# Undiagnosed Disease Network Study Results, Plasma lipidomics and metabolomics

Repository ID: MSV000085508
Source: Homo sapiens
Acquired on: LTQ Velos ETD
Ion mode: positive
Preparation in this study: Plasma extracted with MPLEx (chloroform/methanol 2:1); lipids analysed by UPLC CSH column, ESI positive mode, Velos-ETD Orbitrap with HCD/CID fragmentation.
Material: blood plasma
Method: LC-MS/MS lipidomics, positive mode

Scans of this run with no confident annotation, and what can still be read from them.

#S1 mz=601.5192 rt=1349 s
95.086:28[C7H11+] 109.101:21[C8H13+] 121.101:16[C9H13+] 123.117:13[C9H15+] 135.117:15[C10H15+] 149.133:10[C11H17+] 263.238:16[C18H31O+] 265.253:10[C18H33O+] 545.495:13[C36H65O3+ loss of C3H4O] 601.521:100[precursor]
Annotation: Best ion formula, uncertain: C39H69O4+.

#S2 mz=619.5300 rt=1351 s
95.085:21[C7H11+] 97.101:14[C7H13+] 109.101:18[C8H13+] 121.101:12[C9H13+] 123.117:12[C9H15+] 135.117:14[C10H15+] 527.484:64[C36H63O2+ loss of C3H8O3] 545.494:60[C36H65O3+ loss of C3H6O2] 601.520:46[C39H69O4+ loss of H2O] 619.531:100[precursor]
Annotation: Ion C39H71O5+, likely [M+H]+ of C39H70O5; structure open.

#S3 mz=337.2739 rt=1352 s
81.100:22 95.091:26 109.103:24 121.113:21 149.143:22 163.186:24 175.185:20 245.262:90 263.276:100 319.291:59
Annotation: Best ion formula, uncertain: C21H37O3+.

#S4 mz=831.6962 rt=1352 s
125.000:4 184.074:100[C5H15NO4P+]
Annotation: Ion C47H96N2O7P+, likely [M+H]+ of C47H95N2O7P; structure open.

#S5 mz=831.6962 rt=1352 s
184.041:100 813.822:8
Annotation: Best ion formula, uncertain: C47H96N2O7P+. This scan alone may not settle the call.

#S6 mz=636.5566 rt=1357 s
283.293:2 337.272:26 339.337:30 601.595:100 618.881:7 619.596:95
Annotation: Reads as inorganic or metal-containing ion.

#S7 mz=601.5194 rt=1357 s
95.085:24[C7H11+] 109.101:17[C8H13+] 121.101:14[C9H13+] 123.117:11[C9H15+] 135.117:12[C10H15+] 263.237:14[C18H31O+] 265.253:8[C18H33O+] 527.484:8[C36H63O2+ loss of C3H6O2] 545.494:14[C36H65O3+ loss of C3H4O] 601.520:100[precursor]
Annotation: Best ion formula, uncertain: C39H69O4+.

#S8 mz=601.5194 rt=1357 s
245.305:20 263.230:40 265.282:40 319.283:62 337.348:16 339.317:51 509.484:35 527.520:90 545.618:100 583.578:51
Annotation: Best ion formula, uncertain: C39H69O4+. This scan alone may not settle the call.

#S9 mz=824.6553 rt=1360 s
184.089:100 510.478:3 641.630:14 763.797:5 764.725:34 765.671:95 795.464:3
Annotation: Best ion formula, uncertain: C48H91NO7P+. This scan alone may not settle the call.

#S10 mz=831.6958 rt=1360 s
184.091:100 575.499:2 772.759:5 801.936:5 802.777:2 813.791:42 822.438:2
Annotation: Best ion formula, uncertain: C47H96N2O7P+. Another ion of the same compound would help confirm this.

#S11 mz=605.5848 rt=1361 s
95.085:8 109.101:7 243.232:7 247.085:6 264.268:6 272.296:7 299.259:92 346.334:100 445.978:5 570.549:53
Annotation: Reads as inorganic or metal-containing ion. This scan alone may not settle the call.

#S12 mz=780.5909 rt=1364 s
294.358:2 389.472:38 392.260:100[C26H34NO2+] 639.599:4 762.603:15
Annotation: Likely the lipid PE 40:3 (C45H84NO8P, [M+H-H2O]+).

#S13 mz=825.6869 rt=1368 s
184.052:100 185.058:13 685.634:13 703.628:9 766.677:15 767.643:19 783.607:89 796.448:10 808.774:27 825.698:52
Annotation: Best ion formula, uncertain: C48H94N2O6P+. This scan alone may not settle the call.

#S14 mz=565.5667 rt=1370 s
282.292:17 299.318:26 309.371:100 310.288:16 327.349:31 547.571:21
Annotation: The ion is C36H73N2O2+. This scan alone may not settle the call. Some main peaks are unassigned, so the spectrum may be mixed.

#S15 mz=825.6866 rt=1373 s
184.063:100[C11H8N2O+•] 185.039:3 764.749:5 765.693:31 766.656:30 795.928:5 796.711:4 807.731:20
Annotation: Likely the lipid SM 43:3;O2 (C48H93N2O6P, [M+H]+). This scan alone may not settle the call.

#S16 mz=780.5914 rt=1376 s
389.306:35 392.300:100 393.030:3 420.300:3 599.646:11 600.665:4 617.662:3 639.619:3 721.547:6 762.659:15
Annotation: The ion is C45H83NO7P+. This scan alone may not settle the call.

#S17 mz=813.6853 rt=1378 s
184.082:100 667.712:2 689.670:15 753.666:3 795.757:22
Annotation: Best ion formula, uncertain: C47H94N2O6P+.

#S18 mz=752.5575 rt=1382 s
120.966:70 164.009:100[C2H8NNaO4P+] 236.238:16[C16H30N+] 250.254:33[C17H32N+] 264.269:36[C18H34N+] 307.300:58[C21H39O+] 441.239:47[C21H39NaO6P+] 589.557:35[C39H73O3+] 611.539:33[C39H72NaO3+] 709.517:98[C39H75NaO7P+ loss of C2H5N]
Annotation: Likely the lipid PE O-36:2 (C41H80NO7P, [M+Na]+). Another ion of the same compound would help confirm this.

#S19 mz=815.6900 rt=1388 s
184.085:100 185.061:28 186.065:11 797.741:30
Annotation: A weak lead: SM 42:2;O2, C47H93N2O6P, [M+H]+. The selected precursor is its M+2 isotope peak.

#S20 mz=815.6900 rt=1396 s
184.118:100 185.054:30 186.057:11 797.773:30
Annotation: Best ion formula, uncertain: C47H94N2O6P+. The selected precursor is its M+2 isotope peak.

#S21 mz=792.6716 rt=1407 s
252.270:13[C17H34N+] 264.269:100[C18H34N+] 265.273:11 282.280:12[C18H36NO+] 612.610:3 614.625:5[C42H80NO+] 630.621:3
Annotation: Likely the lipid HexCer 42:2;O2 (C48H91NO8, [M+H-H2O]+).

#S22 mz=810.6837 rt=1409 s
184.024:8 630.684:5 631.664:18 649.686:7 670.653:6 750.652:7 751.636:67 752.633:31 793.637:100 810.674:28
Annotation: Best ion formula, uncertain: C48H92NO8+. This scan alone may not settle the call.

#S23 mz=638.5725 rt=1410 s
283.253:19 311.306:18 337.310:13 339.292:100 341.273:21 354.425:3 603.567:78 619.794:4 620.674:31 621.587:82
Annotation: Best ion formula, uncertain: C39H76NO5+.

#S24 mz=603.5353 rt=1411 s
95.085:56[C7H11+] 97.101:27[C7H13+] 109.101:42[C8H13+] 111.117:14[C8H15+] 121.101:35[C9H13+] 123.117:19[C9H15+] 135.117:37[C10H15+] 149.133:18[C11H17+] 265.254:29[C18H33O+] 603.536:100[precursor]
Annotation: Ion C39H71O4+, likely [M+H-H2O]+ of C39H72O5; structure open. Likely class: Glycerolipids.

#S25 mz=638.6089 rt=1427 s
283.264:98[C18H35O2+] 311.295:100[C20H39O2+] 638.611:22[precursor]
Annotation: Best ion formula, uncertain: C40H80NO4+.

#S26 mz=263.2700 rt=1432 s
104.992:6 109.101:2 132.139:100[C7H18NO+] 146.155:2
Annotation: Best ion formula, uncertain: C14H35N2O2+.

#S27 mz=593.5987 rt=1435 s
309.327:27[C20H41N2+] 310.311:100[C20H40NO+] 327.338:47[C20H43N2O+] 593.600:2[precursor]
Annotation: [M+H]+ of C38H76N2O2; probably CCCCCCCCCCCCCCCCCC(=O)NCCNC(=O)CCCCCCCCCCCCCCCCC or a near isomer. Likely class: Fatty Acyls.
Chance of each structure for C38H76N2O2 [M+H]+: CCCCCCCCCCCCCCCCCC(=O)NCCNC(=O)CCCCCCCCCCCCCCCCC 0.75 | something else 0.25

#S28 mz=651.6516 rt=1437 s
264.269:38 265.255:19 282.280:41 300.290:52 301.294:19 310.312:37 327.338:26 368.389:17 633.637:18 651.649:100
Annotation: Reads as inorganic or metal-containing ion. This scan alone may not settle the call.

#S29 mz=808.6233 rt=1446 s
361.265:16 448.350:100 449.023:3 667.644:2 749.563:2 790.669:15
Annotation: The ion is C47H87NO7P+. This scan alone may not settle the call.

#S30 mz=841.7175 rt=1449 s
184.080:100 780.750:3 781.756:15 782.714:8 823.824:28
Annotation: The ion is C49H98N2O6P+. This scan alone may not settle the call.
